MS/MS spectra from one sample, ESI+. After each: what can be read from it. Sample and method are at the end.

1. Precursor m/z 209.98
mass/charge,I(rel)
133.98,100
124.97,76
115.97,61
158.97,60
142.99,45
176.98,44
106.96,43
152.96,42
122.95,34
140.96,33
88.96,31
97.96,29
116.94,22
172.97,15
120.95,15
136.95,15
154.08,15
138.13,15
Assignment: Reads as inorganic or metal-containing ion. Confidence 0.65. Observed at 1.6 min.

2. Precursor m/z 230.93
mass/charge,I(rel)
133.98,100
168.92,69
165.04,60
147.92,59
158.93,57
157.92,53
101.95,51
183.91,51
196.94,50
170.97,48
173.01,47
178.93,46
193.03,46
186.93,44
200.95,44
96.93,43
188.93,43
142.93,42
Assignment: Reads as inorganic or metal-containing ion. Confidence 0.65. Observed at 2.4 min.

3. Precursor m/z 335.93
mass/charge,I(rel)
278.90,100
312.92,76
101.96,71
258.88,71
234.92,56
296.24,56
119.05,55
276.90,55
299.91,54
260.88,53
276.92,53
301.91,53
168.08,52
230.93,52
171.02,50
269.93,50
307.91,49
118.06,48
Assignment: Reads as inorganic or metal-containing ion. Confidence 0.65. Observed at 4.3 min.

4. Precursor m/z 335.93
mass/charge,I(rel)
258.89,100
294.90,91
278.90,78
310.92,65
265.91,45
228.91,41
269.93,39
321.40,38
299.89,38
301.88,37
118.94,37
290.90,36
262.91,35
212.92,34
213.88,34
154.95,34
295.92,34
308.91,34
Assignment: Reads as inorganic or metal-containing ion. Confidence 0.65. Observed at 4.9 min.

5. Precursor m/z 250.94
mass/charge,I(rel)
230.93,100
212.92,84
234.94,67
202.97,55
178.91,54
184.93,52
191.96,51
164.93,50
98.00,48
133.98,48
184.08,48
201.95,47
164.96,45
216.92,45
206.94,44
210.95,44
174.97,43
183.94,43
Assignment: Reads as inorganic or metal-containing ion. Confidence 0.65. Observed at 5.0 min.

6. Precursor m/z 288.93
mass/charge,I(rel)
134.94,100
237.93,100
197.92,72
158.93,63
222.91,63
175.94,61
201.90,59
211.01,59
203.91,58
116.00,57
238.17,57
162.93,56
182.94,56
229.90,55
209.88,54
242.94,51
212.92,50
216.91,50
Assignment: Reads as inorganic or metal-containing ion. Confidence 0.65. Observed at 5.1 min.

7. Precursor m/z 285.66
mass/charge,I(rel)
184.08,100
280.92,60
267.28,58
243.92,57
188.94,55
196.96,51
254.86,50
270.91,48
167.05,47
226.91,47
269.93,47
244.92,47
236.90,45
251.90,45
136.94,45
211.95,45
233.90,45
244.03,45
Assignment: Reads as inorganic or metal-containing ion. Confidence 0.65. Observed at 6.3 min.

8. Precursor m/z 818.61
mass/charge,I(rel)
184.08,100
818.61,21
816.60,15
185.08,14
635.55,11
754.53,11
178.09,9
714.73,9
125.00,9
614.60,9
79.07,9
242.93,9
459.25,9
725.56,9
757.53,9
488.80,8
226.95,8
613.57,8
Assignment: Likely the lipid PC O-40:7 (C48H84NO7P, [M+H]+). Confidence 0.75. Observed at 8.9 min.

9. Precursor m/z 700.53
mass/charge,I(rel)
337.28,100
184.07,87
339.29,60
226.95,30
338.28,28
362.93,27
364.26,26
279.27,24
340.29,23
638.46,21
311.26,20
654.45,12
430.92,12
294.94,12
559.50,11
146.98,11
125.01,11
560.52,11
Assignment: Ion formula probably C39H75NO7P+. Class: Glycerophospholipids. Confidence 0.75. Observed at 9.7 min.

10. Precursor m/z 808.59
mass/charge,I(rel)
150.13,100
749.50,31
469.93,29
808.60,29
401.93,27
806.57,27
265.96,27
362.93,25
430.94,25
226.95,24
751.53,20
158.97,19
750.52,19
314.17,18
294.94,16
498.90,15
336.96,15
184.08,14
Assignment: Ion formula probably C42H82NO13+. The call may need more than this one scan. Observed at 11.4 min.

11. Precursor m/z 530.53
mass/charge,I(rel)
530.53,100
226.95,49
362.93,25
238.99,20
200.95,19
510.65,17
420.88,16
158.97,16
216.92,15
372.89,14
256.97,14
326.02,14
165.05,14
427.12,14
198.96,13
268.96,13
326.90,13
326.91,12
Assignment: Reads as inorganic or metal-containing ion. Confidence 0.65. Observed at 12.8 min.

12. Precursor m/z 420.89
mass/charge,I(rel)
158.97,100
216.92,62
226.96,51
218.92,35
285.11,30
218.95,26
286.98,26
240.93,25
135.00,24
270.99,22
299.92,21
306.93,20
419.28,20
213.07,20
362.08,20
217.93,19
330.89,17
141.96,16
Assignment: Reads as inorganic or metal-containing ion. Confidence 0.65. Observed at 13.0 min.

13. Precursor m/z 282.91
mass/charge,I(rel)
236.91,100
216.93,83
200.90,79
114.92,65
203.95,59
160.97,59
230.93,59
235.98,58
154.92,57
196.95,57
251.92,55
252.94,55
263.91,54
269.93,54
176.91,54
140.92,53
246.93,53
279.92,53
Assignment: Reads as inorganic or metal-containing ion. Confidence 0.65. Observed at 13.3 min.

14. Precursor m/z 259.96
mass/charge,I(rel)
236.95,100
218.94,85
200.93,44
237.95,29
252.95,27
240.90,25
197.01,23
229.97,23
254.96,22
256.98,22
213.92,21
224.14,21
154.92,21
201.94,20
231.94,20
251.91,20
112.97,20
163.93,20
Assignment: Reads as inorganic or metal-containing ion. Confidence 0.65. Observed at 13.4 min.

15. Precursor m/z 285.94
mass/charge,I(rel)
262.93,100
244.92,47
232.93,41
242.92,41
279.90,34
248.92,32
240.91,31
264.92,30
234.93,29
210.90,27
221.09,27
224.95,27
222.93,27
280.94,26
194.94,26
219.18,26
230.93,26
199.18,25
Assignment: Reads as inorganic or metal-containing ion. Confidence 0.65. Observed at 13.5 min.

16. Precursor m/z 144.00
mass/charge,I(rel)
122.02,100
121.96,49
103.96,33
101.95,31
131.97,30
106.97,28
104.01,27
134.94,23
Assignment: Reads as inorganic or metal-containing ion. Confidence 0.65. Observed at 13.6 min.

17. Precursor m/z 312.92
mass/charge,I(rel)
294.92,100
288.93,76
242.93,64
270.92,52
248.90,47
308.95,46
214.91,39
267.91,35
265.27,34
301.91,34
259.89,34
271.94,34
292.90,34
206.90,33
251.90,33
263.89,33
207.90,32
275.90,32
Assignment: Reads as inorganic or metal-containing ion. Confidence 0.65. Observed at 13.7 min.

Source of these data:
Organism or sample type: Homo sapiens
Mass spectrometer: maXis
Preparation in this study: Sputum extracted sequentially with ethyl acetate then methanol, dried and redissolved in methanol. Bruker maXis qTOF, water/acetonitrile gradient with 0.1% formic acid, 840 s run, positive ion data-dependent MS/MS.
Sample metadata: method: Bruker maXis qTOF, positive mode, LC-MS/MS; material: sputum; extract: ethyl acetate then methanol; clinical group: cystic fibrosis
Title: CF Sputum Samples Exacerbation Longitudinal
Tags: cystic fibrosis, sputum
